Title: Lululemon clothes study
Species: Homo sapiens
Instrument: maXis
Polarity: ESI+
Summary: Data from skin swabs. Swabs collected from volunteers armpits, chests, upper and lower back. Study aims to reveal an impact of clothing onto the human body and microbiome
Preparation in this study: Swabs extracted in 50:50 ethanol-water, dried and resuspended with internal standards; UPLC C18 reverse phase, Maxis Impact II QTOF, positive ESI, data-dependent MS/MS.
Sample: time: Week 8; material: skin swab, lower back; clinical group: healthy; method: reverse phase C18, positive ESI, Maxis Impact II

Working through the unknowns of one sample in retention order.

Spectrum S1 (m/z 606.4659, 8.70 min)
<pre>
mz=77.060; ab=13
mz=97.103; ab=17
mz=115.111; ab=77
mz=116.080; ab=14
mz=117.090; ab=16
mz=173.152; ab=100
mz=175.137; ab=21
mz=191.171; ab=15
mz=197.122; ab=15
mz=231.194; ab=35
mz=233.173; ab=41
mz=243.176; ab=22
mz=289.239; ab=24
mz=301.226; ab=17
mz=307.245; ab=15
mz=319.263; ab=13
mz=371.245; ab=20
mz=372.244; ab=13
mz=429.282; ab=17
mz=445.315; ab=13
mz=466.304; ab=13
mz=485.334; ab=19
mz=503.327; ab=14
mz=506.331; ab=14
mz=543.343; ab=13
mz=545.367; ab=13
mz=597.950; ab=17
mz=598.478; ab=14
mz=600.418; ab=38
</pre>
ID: Fragments with one fitting formula: 97.103 C7H13+, 77.060 C3H9O2+.

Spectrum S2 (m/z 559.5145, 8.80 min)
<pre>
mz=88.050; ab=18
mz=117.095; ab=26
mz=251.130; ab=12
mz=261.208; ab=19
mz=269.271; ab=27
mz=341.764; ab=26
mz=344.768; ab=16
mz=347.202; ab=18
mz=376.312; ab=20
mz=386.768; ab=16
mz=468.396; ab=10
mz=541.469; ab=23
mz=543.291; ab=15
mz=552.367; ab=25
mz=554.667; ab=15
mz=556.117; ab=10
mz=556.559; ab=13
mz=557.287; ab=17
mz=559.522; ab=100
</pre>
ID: Ion formula probably C34H68N2NaO2+. This ion alone may not settle the call. Much of the strong signal is not assigned to this ion.

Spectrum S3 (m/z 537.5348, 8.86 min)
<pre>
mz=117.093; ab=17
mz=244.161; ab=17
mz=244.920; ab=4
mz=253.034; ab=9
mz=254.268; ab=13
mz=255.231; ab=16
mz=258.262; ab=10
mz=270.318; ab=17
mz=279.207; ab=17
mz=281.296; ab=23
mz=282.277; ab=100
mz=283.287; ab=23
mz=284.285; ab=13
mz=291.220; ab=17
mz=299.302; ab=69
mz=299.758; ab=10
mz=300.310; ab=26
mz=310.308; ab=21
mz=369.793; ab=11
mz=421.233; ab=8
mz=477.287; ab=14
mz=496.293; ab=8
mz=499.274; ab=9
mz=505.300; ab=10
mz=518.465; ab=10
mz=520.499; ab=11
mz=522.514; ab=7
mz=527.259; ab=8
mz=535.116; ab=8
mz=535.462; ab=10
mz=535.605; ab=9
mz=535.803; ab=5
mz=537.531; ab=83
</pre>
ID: Ion formula probably C34H69N2O2+. A better scan would help confirm this.
Peaks:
- 117.093 C6H13O2+
- 255.231 C16H31O2+
- 270.318 C18H40N+
- 281.296 C18H37N2+
- 282.277 C18H36NO+
- 310.308 C20H40NO+
- 537.531 C34H69N2O2+ precursor
Candidates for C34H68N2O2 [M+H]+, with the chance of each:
- N-[2-(hexadecanoylamino)ethyl]hexadecanamide, CCCCCCCCCCCCCCCC(=O)NCCNC(=O)CCCCCCCCCCCCCCC, p=0.24
- 2-hexyl-N-[2-(2-hexyldecanoylamino)ethyl]decanamide, CCCCCCCCC(CCCCCC)C(=O)NCCNC(=O)C(CCCCCC)CCCCCCCC, p=0.03
- none of these, p=0.73
